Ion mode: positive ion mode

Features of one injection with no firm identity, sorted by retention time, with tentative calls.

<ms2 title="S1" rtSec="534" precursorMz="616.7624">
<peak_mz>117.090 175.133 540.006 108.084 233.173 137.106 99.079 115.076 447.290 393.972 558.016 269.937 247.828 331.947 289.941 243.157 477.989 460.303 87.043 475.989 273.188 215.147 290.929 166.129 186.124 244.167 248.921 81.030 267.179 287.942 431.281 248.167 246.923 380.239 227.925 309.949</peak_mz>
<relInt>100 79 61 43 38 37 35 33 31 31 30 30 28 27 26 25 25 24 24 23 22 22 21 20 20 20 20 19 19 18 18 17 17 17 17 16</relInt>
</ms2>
Likely inorganic or metal-containing ion. A better scan would help confirm this. (p = 0.78)

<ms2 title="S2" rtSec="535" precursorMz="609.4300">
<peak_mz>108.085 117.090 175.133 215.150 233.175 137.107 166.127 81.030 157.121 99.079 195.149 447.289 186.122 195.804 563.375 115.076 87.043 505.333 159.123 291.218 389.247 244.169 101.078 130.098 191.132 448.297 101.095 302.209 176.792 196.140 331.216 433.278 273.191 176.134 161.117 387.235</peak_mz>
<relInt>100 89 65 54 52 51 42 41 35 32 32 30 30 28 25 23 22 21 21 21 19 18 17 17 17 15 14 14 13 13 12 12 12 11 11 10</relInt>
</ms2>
Low-mass fragments fit 161.117 C8H17O3+, 159.123 C6H15N4O+, 137.107 C8H13N2+, 117.090 C6H13O2+. Formula: undetermined. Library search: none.

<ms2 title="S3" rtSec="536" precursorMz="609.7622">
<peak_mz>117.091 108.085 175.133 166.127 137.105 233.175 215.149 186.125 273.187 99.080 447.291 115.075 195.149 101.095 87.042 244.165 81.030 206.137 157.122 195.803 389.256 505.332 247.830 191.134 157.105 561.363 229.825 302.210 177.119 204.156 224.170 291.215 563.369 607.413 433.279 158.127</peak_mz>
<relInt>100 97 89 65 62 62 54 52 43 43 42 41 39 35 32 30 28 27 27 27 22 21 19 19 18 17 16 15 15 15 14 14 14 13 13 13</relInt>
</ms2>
Low-mass fragments fit 157.122 C9H17O2+, 117.091 C6H13O2+, 115.075 C6H11O2+. Formula: undetermined. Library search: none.

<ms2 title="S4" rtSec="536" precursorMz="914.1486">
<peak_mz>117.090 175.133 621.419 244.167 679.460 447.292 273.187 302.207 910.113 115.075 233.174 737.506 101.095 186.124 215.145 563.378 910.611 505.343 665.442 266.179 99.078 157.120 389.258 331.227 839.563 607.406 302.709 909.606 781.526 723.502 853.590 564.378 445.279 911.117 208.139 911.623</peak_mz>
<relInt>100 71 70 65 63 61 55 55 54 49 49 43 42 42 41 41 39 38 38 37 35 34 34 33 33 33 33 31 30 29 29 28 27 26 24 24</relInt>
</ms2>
Low-mass fragments fit 115.075 C6H11O2+. Formula: undetermined. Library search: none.

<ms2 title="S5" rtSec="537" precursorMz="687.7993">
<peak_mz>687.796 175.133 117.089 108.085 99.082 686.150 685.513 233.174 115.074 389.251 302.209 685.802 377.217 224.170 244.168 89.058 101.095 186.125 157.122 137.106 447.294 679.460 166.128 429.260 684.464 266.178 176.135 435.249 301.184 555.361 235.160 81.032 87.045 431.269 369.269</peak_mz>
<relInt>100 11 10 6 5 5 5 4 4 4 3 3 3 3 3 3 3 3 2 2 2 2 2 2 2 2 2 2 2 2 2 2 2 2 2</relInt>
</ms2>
Low-mass fragments fit 157.122 C9H17O2+, 137.106 C8H13N2+. Formula: undetermined. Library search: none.

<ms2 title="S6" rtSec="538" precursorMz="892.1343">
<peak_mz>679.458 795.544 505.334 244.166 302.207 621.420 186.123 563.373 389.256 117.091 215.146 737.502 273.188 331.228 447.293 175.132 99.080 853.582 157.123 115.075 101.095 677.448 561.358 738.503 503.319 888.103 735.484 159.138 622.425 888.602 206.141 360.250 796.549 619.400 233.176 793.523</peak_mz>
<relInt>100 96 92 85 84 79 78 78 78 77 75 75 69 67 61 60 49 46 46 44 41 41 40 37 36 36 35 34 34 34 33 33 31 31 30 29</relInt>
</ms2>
Low-mass fragments fit 117.091 C6H13O2+, 115.075 C6H11O2+. Formula: undetermined. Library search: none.

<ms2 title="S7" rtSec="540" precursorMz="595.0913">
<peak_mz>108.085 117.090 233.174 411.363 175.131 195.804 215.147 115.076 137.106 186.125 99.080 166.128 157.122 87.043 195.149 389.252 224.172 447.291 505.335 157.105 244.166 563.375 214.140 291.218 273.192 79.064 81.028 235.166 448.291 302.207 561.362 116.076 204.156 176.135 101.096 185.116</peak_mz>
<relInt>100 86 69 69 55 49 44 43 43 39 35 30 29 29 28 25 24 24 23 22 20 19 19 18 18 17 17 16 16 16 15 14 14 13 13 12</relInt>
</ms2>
Low-mass fragments fit 157.122 C9H17O2+, 137.106 C8H13N2+, 115.076 C6H11O2+, 101.096 C6H13O+, 87.043 C4H7O2+. Formula: undetermined. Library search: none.

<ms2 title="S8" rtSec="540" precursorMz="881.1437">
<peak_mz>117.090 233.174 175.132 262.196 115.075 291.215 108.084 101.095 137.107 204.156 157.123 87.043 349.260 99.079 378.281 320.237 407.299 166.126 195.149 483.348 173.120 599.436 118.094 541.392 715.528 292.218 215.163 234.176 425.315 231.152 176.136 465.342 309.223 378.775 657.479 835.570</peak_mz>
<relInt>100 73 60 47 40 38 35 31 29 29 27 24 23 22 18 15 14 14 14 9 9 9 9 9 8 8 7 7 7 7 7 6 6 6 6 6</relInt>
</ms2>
Low-mass fragments fit 137.107 C8H13N2+, 115.075 C6H11O2+. Formula: undetermined. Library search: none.

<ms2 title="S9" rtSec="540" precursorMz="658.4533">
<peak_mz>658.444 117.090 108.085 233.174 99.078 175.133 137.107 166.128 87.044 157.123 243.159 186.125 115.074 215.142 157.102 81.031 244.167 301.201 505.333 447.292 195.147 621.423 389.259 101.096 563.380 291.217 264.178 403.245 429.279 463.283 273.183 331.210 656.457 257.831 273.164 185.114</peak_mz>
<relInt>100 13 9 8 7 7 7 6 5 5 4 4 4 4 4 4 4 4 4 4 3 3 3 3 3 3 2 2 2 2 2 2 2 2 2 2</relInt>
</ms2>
Low-mass fragments fit 137.107 C8H13N2+, 101.096 C6H13O+, 87.044 C4H7O2+. Formula: undetermined. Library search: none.

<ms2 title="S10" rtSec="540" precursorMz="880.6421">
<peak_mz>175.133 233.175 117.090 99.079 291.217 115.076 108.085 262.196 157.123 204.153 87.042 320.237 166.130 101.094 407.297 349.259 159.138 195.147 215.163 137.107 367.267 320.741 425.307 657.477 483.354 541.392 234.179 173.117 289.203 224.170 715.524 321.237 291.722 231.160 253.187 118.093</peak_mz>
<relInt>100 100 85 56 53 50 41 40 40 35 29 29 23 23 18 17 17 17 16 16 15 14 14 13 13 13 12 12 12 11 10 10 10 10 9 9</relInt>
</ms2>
Low-mass fragments fit 173.117 C9H17O3+, 137.107 C8H13N2+, 115.076 C6H11O2+. Formula: undetermined. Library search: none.

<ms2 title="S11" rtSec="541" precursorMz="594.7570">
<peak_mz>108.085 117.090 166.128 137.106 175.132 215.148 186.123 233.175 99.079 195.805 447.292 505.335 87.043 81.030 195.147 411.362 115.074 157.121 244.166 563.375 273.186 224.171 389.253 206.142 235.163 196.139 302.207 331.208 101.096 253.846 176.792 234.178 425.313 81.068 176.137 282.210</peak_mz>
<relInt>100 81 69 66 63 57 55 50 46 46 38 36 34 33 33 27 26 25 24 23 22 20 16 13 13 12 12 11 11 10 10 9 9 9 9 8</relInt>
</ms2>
Low-mass fragments fit 101.096 C6H13O+, 87.043 C4H7O2+. Formula: undetermined. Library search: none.

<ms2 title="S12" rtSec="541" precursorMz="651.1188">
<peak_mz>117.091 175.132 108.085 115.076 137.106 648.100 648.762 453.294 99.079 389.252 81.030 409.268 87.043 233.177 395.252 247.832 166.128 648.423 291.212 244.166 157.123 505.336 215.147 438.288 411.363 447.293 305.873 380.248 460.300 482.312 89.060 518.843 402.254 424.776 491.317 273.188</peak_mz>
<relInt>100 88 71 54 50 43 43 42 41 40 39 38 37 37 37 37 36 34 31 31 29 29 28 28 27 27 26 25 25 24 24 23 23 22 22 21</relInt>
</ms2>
Low-mass fragments fit 137.106 C8H13N2+, 117.091 C6H13O2+, 89.060 C4H9O2+. Formula: undetermined. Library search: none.

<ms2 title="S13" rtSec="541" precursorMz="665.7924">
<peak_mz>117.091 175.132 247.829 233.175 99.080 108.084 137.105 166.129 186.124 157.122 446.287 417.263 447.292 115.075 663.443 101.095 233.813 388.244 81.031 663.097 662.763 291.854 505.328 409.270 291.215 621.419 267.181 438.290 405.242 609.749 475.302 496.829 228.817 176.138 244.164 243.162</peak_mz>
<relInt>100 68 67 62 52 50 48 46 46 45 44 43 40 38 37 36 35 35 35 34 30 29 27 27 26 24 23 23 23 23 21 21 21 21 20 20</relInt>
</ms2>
Low-mass fragments fit 117.091 C6H13O2+, 115.075 C6H11O2+. Formula: undetermined. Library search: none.

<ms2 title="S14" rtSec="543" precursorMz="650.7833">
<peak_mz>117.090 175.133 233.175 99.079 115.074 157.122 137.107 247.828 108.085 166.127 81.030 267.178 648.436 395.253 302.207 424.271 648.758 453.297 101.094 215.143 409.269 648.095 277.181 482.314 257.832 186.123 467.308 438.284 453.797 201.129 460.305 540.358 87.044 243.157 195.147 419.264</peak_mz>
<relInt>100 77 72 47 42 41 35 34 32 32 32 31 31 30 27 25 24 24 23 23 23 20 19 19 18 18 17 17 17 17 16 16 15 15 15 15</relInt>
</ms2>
Low-mass fragments fit 157.122 C9H17O2+, 137.107 C8H13N2+, 87.044 C4H7O2+. Formula: undetermined. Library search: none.

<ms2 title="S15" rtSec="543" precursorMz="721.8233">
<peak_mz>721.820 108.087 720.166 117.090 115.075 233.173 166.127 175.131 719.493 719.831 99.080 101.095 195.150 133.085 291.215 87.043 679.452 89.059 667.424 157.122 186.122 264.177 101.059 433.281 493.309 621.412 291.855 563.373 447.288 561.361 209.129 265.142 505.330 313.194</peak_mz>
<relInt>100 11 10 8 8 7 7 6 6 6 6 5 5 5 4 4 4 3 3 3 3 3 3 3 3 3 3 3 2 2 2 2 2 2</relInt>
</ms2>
Low-mass fragments fit 157.122 C9H17O2+, 115.075 C6H11O2+, 99.080 C6H11O+, 89.059 C4H9O2+. Formula: undetermined. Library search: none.
